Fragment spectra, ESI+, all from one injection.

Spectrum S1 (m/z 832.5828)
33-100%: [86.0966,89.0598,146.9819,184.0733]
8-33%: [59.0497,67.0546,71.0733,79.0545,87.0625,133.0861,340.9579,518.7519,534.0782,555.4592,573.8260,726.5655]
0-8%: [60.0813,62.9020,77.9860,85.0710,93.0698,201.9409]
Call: Best ion formula, uncertain: C48H83NO8P+. A better scan would help confirm this. tR 6.5 min.
Peaks: 59.0497: C3H7O+; 60.0813: C3H10N+; 67.0546: C5H7+; 79.0545: C6H7+; 86.0966: C5H12N+; 93.0698: C7H9+; 184.0733: C5H15NO4P+

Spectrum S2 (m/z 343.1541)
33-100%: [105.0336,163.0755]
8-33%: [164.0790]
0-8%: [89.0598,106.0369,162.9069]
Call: [M+H]+ of C20H22O5; best candidate, uncertain: Di(propylene glycol) dibenzoate, CC(COCC(C)OC(=O)c1ccccc1)OC(=O)c1ccccc1. Class: Benzene and substituted derivatives. tR 6.6 min.
Peaks: 105.0336: C7H5O+; 163.0755: C10H11O2+
Candidates for C20H22O5 [M+H]+, with the chance of each: Di(propylene glycol) dibenzoate, CC(COCC(C)OC(=O)c1ccccc1)OC(=O)c1ccccc1 (60%); 2-(2-benzoyloxypropoxy)propyl benzoate, CC(COC(=O)c1ccccc1)OCC(C)OC(=O)c1ccccc1 (11%); 3-(3-benzoyloxypropoxy)propyl benzoate, O=C(OCCCOCCCOC(=O)c1ccccc1)c1ccccc1 (10%); 2-(1-benzoyloxypropan-2-yloxy)propyl benzoate, CC(COC(=O)c1ccccc1)OC(C)COC(=O)c1ccccc1 (9%); other (10%)

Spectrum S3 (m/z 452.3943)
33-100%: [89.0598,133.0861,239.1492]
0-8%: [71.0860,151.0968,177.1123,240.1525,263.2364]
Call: [M+NH4]+ of C24H50O6; probably CCCCCCCCCCCCCCOCCOCCOCCOCCOCCO or a near isomer. Class: Organooxygen compounds. tR 6.6 min.
Peaks: 71.0860: C5H11+; 151.0968: C6H15O4+; 239.1492: C10H23O6+
Candidates for C24H50O6 [M+NH4]+, with the chance of each: CCCCCCCCCCCCCCOCCOCCOCCOCCOCCO (74%); other (26%)

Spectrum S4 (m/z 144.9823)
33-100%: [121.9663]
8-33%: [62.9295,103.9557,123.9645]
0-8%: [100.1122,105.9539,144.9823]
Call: Reads as inorganic or metal-containing ion. tR 6.6 min.

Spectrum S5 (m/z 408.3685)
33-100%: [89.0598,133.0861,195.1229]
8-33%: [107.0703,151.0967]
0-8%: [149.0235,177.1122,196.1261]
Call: [M+NH4]+ of C22H46O5; a weak lead is 2-[2-[2-(2-tetradecoxyethoxy)ethoxy]ethoxy]ethanol, CCCCCCCCCCCCCCOCCOCCOCCOCCO or something close to it. Class: Organooxygen compounds. tR 6.6 min.
Peaks: 107.0703: C4H11O3+; 151.0967: C6H15O4+; 195.1229: C8H19O5+
Candidates for C22H46O5 [M+NH4]+, with the chance of each: 2-[2-[2-(2-tetradecoxyethoxy)ethoxy]ethoxy]ethanol, CCCCCCCCCCCCCCOCCOCCOCCOCCO (63%); other (37%)

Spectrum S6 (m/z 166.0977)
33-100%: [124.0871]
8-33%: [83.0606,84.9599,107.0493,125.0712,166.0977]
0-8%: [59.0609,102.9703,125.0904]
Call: Likely formula C8H11N3O ([M+H]+, ion C8H12N3O+). tR 6.6 min.
Peaks: 59.0609: C2H7N2+; 83.0606: C4H7N2+ (C4H5NO lost); 107.0493: C7H7O+ (CH5N3 lost); 124.0871: C6H10N3+ (C2H2O lost); 125.0712: C6H9N2O+ (C2H3N lost); 166.0977: C8H12N3O+ precursor
Candidates for C8H11N3O [M+H]+, with the chance of each: N-(2,4-diaminophenyl)acetamide, CC(=O)Nc1ccc(N)cc1N (8%); CC(=O)Nc1cnc(C)nc1C (in silico) (5%); N-(2,5-dimethylpyrimidin-4-yl)acetamide, CC(=O)Nc1nc(C)ncc1C (in silico) (3%); other (84%)

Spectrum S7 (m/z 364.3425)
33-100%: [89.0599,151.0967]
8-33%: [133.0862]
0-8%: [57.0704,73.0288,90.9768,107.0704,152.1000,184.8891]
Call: [M+NH4]+ of C20H42O4; a weak lead is 2-[2-(2-tetradecoxyethoxy)ethoxy]ethanol, CCCCCCCCCCCCCCOCCOCCOCCO or something close to it. Class: Organooxygen compounds. tR 6.6 min.
Peaks: 57.0704: C4H9+; 73.0288: C3H5O2+; 107.0704: C4H11O3+; 151.0967: C6H15O4+
Candidates for C20H42O4 [M+NH4]+, with the chance of each: 2-[2-(2-tetradecoxyethoxy)ethoxy]ethanol, CCCCCCCCCCCCCCOCCOCCOCCO (52%); 2-[2-(2-tetradecan-2-yloxyethoxy)ethoxy]ethanol, CCCCCCCCCCCCC(C)OCCOCCOCCO (5%); other (43%)

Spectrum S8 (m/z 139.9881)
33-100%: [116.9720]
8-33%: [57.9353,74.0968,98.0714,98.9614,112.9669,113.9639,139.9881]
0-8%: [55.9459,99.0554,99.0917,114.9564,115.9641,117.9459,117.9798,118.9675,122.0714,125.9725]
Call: Reads as inorganic or metal-containing ion. tR 6.6 min.

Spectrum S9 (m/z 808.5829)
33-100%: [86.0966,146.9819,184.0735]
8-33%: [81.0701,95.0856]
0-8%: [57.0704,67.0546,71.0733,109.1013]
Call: Best ion formula, uncertain: C44H84NNaO8P+. Class: Glycerophospholipids. tR 6.6 min.
Peaks: 57.0704: C4H9+; 67.0546: C5H7+; 81.0701: C6H9+; 86.0966: C5H12N+; 95.0856: C7H11+; 109.1013: C8H13+; 146.9819: C2H5NaO4P+

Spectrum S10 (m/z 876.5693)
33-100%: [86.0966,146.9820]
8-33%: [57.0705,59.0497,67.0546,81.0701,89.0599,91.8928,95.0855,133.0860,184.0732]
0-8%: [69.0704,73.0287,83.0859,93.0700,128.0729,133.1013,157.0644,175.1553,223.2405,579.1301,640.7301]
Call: Low-mass fragments fit 133.1013 C10H13+, 133.0860 C6H13O3+, 95.0855 C7H11+, 93.0700 C7H9+, 89.0599 C4H9O2+, 86.0966 C5H12N+, 83.0859 C6H11+, 81.0701 C6H9+, 73.0287 C3H5O2+, 69.0704 C5H9+, 67.0546 C5H7+, 59.0497 C3H7O+. Often a marker: 89.0599 (polyethylene glycol unit); isomers are possible. tR 6.7 min.

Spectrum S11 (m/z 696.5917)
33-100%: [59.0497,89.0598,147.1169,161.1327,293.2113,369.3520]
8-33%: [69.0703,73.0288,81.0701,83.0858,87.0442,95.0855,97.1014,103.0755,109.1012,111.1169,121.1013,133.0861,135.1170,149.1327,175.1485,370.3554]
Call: Best ion formula, uncertain: C45H78NO4+. A better scan would help confirm this. tR 6.7 min.
Peaks: 59.0497: C3H7O+; 69.0703: C5H9+; 73.0288: C3H5O2+; 81.0701: C6H9+; 83.0858: C6H11+; 87.0442: C4H7O2+; 95.0855: C7H11+; 97.1014: C7H13+; 103.0755: C5H11O2+; 109.1012: C8H13+; 111.1169: C8H15+; 121.1013: C9H13+; 135.1170: C10H15+; 147.1169: C11H15+; 149.1327: C11H17+; 161.1327: C12H17+; 175.1485: C13H19+; 293.2113: C18H29O3+; 369.3520: C27H45+

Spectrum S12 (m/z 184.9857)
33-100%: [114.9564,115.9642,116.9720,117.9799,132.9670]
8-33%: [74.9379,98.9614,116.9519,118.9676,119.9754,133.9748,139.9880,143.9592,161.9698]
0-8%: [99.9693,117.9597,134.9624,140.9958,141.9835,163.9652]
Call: Reads as inorganic or metal-containing ion. tR 6.7 min.

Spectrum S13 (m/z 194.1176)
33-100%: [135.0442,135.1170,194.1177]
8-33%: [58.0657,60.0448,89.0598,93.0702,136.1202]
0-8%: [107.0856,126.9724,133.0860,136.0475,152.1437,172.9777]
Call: Best ion formula, uncertain: C11H16NO2+. tR 6.7 min.
Peaks: 58.0657: C3H8N+; 60.0448: C2H6NO+; 93.0702: C7H9+; 107.0856: C8H11+ (C3H5NO2 lost); 135.0442: C8H7O2+ (C3H9N lost); 135.1170: C10H15+ (CHNO2 lost); 194.1177: C11H16NO2+ precursor
Candidates, with the chance of each: (3-carboxyphenyl)methyl-trimethylazanium, C[N+](C)(C)Cc1cccc(C(=O)O)c1 as [M]+ (30%); (4-carboxyphenyl)methyl-trimethylazanium, C[N+](C)(C)Cc1ccc(C(=O)O)cc1 as [M]+ (17%); 1,3-Benzodioxolylbutanamine, CCC(N)Cc1ccc2c(c1)OCO2 as [M+H]+ (7%); other (46%)

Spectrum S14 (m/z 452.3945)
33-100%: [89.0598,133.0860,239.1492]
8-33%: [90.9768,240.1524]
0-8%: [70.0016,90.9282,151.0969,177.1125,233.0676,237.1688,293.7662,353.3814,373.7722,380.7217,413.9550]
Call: [M+NH4]+ of C24H50O6; probably CCCCCCCCCCCCCCOCCOCCOCCOCCOCCO or a near isomer. Class: Organooxygen compounds. tR 6.8 min.
Peaks: 151.0969: C6H15O4+; 239.1492: C10H23O6+
Candidates for C24H50O6 [M+NH4]+, with the chance of each: CCCCCCCCCCCCCCOCCOCCOCCOCCOCCO (72%); other (28%)

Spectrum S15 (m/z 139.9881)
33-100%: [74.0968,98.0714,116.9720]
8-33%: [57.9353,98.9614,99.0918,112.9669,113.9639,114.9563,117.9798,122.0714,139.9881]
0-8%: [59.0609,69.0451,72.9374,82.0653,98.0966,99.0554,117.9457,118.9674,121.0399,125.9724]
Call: Reads as inorganic or metal-containing ion. A better scan would help confirm this. tR 6.8 min.

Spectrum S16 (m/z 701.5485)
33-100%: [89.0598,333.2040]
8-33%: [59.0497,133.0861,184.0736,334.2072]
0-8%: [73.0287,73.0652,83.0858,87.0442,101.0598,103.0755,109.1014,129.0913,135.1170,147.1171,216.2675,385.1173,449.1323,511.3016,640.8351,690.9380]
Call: Likely formula C45H74O4 ([M+Na]+, ion C45H74NaO4+). Class: Steroids and steroid derivatives. This ion alone may not settle the call. tR 6.8 min.
Peaks: 59.0497: C3H7O+; 73.0287: C3H5O2+; 73.0652: C4H9O+; 83.0858: C6H11+; 87.0442: C4H7O2+; 101.0598: C5H9O2+; 103.0755: C5H11O2+; 109.1014: C8H13+; 129.0913: C7H13O2+; 135.1170: C10H15+; 147.1171: C11H15+; 184.0736: C9H12O4+•; 333.2040: C18H30NaO4+

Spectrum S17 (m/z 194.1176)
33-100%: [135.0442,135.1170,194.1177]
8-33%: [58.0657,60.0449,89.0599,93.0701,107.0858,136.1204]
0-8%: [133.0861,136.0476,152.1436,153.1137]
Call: Best ion formula, uncertain: C11H16NO2+. tR 6.9 min.
Peaks: 58.0657: C3H8N+; 60.0449: C2H6NO+; 93.0701: C7H9+; 107.0858: C8H11+ (C3H5NO2 lost); 135.0442: C8H7O2+ (C3H9N lost); 135.1170: C10H15+ (CHNO2 lost); 194.1177: C11H16NO2+ precursor
Candidates, with the chance of each: (3-carboxyphenyl)methyl-trimethylazanium, C[N+](C)(C)Cc1cccc(C(=O)O)c1 as [M]+ (30%); (4-carboxyphenyl)methyl-trimethylazanium, C[N+](C)(C)Cc1ccc(C(=O)O)cc1 as [M]+ (17%); 1,3-Benzodioxolylbutanamine, CCC(N)Cc1ccc2c(c1)OCO2 as [M+H]+ (7%); other (46%)

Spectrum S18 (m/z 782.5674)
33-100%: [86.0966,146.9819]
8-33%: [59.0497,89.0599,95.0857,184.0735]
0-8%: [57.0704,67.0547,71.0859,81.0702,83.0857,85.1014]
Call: Likely formula C42H82NO8P ([M+Na]+, ion C42H82NNaO8P+). Class: Glycerophospholipids. tR 6.9 min.
Peaks: 57.0704: C4H9+; 59.0497: C3H7O+; 67.0547: C5H7+; 71.0859: C5H11+; 81.0702: C6H9+; 83.0857: C6H11+; 85.1014: C6H13+; 86.0966: C5H12N+; 95.0857: C7H11+; 146.9819: C2H5NaO4P+

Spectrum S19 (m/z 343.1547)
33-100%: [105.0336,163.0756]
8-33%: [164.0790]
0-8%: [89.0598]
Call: [M+H]+ of C20H22O5; best candidate, uncertain: Di(propylene glycol) dibenzoate, CC(COCC(C)OC(=O)c1ccccc1)OC(=O)c1ccccc1. Class: Benzene and substituted derivatives. tR 6.9 min.
Peaks: 105.0336: C7H5O+; 163.0756: C10H11O2+
Candidates for C20H22O5 [M+H]+, with the chance of each: Di(propylene glycol) dibenzoate, CC(COCC(C)OC(=O)c1ccccc1)OC(=O)c1ccccc1 (60%); 2-(2-benzoyloxypropoxy)propyl benzoate, CC(COC(=O)c1ccccc1)OCC(C)OC(=O)c1ccccc1 (11%); 3-(3-benzoyloxypropoxy)propyl benzoate, O=C(OCCCOCCCOC(=O)c1ccccc1)c1ccccc1 (10%); 2-(1-benzoyloxypropan-2-yloxy)propyl benzoate, CC(COC(=O)c1ccccc1)OC(C)COC(=O)c1ccccc1 (9%); other (10%)

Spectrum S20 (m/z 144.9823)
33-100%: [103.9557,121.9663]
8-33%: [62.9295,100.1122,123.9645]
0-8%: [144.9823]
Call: Reads as inorganic or metal-containing ion. tR 6.9 min.

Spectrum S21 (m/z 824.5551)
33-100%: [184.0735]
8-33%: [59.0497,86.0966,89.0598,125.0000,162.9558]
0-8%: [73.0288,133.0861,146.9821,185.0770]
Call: Low-mass fragments fit 89.0598 C4H9O2+, 86.0966 C5H12N+, 73.0288 C3H5O2+. Often a marker: 89.0598 (polyethylene glycol unit); isomers are possible. tR 6.9 min.

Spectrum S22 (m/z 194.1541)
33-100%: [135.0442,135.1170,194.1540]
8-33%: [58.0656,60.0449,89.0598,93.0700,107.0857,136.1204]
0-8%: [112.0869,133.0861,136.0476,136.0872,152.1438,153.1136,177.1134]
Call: Likely formula C12H19NO ([M+H]+, ion C12H20NO+). tR 7.0 min.
Peaks: 58.0656: C3H8N+; 60.0449: C2H6NO+; 93.0700: C7H9+; 107.0857: C8H11+ (C4H9NO lost); 135.1170: C10H15+ (C2H5NO lost); 152.1438: C10H18N+ (C2H2O lost); 194.1540: C12H20NO+ precursor
Candidates for C12H19NO [M+H]+, with the chance of each: N-(1-adamantyl)acetamide, CC(=O)NC12CC3CC(CC(C3)C1)C2 (6%); N-(4,7,7-trimethyl-3-bicyclo[4.1.0]hept-4-enyl)acetamide, CC(=O)NC1CC2C(C=C1C)C2(C)C (4%); other (90%)

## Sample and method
Organism or sample type: Mus musculus
Instrument: Q Exactive
Sample metadata: method: C18 positive mode DDA Q Exactive; material: serum
Study: Maternal Infant Mouse Antibiotics
